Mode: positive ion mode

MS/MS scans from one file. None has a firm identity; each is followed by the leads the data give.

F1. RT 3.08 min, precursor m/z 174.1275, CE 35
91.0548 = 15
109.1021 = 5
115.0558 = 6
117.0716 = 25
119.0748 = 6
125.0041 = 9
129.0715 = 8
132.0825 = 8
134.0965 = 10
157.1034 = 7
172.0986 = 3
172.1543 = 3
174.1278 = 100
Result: Ion formula probably C12H16N+. This spectrum alone may not be enough to confirm it.

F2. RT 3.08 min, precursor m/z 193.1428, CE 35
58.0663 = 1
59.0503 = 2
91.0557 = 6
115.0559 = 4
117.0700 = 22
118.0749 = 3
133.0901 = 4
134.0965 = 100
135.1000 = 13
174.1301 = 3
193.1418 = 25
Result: Small ions: 134.0965 C9H12N+. No formula scored well. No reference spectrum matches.

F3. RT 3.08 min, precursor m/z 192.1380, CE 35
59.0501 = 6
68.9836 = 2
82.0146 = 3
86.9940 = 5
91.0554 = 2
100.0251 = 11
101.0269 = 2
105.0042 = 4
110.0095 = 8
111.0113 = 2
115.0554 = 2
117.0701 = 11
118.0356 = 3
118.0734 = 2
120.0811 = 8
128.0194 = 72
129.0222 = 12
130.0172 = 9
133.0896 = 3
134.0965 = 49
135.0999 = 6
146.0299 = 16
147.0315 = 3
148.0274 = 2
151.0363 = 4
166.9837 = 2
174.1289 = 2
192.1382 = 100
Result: Ion formula probably C12H18NO+. This scan alone may not settle the call.

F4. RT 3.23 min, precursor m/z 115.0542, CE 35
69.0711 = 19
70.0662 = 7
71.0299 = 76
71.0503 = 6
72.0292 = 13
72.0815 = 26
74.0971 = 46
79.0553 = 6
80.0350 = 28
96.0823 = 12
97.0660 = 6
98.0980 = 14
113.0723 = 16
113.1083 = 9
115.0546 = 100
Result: Ion formula C9H7+; adduct and structure open. This ion alone may not settle the call.

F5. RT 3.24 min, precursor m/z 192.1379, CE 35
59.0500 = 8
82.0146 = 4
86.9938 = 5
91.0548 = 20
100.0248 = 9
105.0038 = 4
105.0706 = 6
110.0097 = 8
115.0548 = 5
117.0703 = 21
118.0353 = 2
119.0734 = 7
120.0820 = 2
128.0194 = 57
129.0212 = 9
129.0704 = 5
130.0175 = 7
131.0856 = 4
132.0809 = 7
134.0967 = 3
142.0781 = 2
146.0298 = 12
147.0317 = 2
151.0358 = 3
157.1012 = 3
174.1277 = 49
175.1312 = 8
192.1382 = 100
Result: Ion formula probably C12H18NO+.
Annotated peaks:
- 59.0500 C3H7O+
- 91.0548 C7H7+
- 105.0706 C8H9+ (loss of C4H9NO)
- 115.0548 C9H7+ (loss of C3H11NO)
- 117.0703 C9H9+ (loss of C3H9NO)
- 119.0734 C8H9N+•
- 129.0704 C10H9+ (loss of C2H9NO)
- 131.0856 C10H11+ (loss of C2H7NO)
- 132.0809 C9H10N+ (loss of C3H8O)
- 134.0967 C9H12N+ (loss of C3H6O)
- 157.1012 C12H13+ (loss of H2O + NH3)
- 174.1277 C12H16N+ (loss of H2O)
- 192.1382 C12H18NO+ precursor

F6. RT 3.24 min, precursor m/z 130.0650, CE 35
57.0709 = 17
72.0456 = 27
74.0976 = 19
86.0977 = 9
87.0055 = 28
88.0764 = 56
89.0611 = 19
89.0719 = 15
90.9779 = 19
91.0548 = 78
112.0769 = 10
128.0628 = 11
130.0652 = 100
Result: Ion formula probably C9H8N+.

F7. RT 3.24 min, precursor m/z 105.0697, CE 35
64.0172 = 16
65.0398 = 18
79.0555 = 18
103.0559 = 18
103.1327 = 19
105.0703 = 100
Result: Ion formula probably C8H9+.

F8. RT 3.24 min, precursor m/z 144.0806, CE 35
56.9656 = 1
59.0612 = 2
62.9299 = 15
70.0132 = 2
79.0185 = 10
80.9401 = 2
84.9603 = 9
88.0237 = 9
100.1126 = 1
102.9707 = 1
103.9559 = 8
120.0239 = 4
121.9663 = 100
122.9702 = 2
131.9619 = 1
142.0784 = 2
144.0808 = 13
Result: Reads as inorganic or metal-containing ion.
